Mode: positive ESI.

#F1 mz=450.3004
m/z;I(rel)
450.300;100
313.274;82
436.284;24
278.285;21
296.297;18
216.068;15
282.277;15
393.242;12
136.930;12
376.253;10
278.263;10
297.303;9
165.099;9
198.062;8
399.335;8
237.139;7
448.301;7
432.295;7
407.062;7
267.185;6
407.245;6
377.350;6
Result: Tentatively the lipid LPE O-17:2 (C22H44NO6P, [M+H]+). A better scan would help confirm this. Confidence 0.56. RT 363 s.
Peak assignments: 278.285 C19H36N+; 282.277 C18H36NO+; 296.297 C19H38NO+; 313.274 C19H37O3+; 393.242 C19H38O6P+; 432.295 C22H43NO5P+; 436.284 C21H43NO6P+; 450.300 C22H45NO6P+ precursor

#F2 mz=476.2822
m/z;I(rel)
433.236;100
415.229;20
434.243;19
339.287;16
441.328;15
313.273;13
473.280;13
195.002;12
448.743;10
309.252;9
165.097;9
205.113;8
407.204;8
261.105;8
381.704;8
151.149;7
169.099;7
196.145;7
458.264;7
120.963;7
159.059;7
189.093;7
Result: Ion formula probably C28H39NNaO4+. Another ion of the same compound would help confirm this. Confidence 0.62. RT 364 s.
Peak assignments: 151.149 C11H19+; 189.093 C12H13O2+; 415.229 C26H32NaO3+; 433.236 C26H34NaO4+; 458.264 C28H37NNaO3+

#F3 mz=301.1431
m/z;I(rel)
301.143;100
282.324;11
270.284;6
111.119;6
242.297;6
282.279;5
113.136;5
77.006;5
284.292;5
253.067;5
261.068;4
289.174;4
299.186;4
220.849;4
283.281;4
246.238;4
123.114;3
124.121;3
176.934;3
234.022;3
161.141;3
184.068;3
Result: Ion formula probably C16H22NaO4+. A better scan would help confirm this. RT 364 s.

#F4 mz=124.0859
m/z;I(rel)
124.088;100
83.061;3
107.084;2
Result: Ion formula probably C6H10N3+. A better scan would help confirm this. Confidence 0.89. RT 365 s.
Peak assignments: 83.061 C4H7N2+; 124.088 C6H10N3+ precursor

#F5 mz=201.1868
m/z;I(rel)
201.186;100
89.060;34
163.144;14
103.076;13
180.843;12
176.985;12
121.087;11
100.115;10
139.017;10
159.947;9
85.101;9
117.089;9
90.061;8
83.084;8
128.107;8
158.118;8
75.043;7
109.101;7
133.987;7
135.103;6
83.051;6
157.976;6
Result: C12H25O2+; most likely C12H24O2 as [M+H]+. No structure assigned. RT 365 s.

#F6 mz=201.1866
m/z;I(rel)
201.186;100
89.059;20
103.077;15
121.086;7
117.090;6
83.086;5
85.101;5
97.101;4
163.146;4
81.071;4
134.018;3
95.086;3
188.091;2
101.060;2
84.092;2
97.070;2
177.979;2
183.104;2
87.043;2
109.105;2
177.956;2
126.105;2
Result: Ion formula probably C12H25O2+. Confidence 0.84. RT 366 s.
Ranked candidates for C12H24O2 [M+H]+: Dodecanoic acid, CCCCCCCCCCCC(=O)O: 0.28; Methyl undecanoate, CCCCCCCCCCC(=O)OC: 0.07; something else: 0.65
Peak assignments: 81.071 C6H9+; 83.086 C6H11+; 85.101 C6H13+; 87.043 C4H7O2+; 95.086 C7H11+; 97.101 C7H13+; 101.060 C5H9O2+; 103.077 C5H11O2+; 117.090 C6H13O2+; 201.186 C12H25O2+ precursor

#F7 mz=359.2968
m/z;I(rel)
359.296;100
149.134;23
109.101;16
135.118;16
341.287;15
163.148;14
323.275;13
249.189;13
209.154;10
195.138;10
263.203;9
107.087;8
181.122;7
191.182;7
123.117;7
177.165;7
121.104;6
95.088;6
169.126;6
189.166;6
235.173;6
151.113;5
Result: [M+H-H2O]+ of C24H40O3; best candidate, uncertain: Lithocholic acid, CC(CCC(=O)O)C1CCC2C3CCC4CC(O)CCC4(C)C3CCC12C. Likely class: Steroids and steroid derivatives. Confidence 0.52. RT 368 s.
Ranked candidates for C24H40O3 [M+H-H2O]+: Lithocholic acid, CC(CCC(=O)O)C1CCC2C3CCC4CC(O)CCC4(C)C3CCC12C: 0.52; CC(CCC(=O)O)C1CCC2C3CCC4(O)CCCCC4(C)C3CCC12C: 0.04; CC(CCC(=O)O)C1CCC2C3CCC4CCCC(O)C4(C)C3CCC12C: 0.04; something else: 0.40
Peak assignments: 107.087 C8H11+; 109.101 C8H13+; 123.117 C9H15+; 135.118 C10H15+; 149.134 C11H17+; 151.113 C10H15O+; 163.148 C12H19+; 177.165 C13H21+; 181.122 C11H17O2+; 189.166 C14H21+; 191.182 C14H23+; 195.138 C12H19O2+; 209.154 C13H21O2+; 235.173 C15H23O2+; 249.189 C16H25O2+; 263.203 C17H27O2+; 323.275 C24H35+; 341.287 C24H37O+; 359.296 C24H39O2+ precursor

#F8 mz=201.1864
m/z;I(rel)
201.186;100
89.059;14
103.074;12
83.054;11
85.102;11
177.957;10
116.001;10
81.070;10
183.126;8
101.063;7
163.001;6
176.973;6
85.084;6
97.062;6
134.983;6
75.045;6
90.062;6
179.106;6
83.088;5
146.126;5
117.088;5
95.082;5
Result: Ion formula probably C12H25O2+. RT 368 s.

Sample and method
Sample origin: Homo sapiens
Instrument: impact
This injection: method: C18 reverse phase, ESI positive, Maxis Impact HD; material: feces; time: day 6; clinical group: healthy; extract: ethanol-water (9:1)
Dataset: Malawi Legume Study
MassIVE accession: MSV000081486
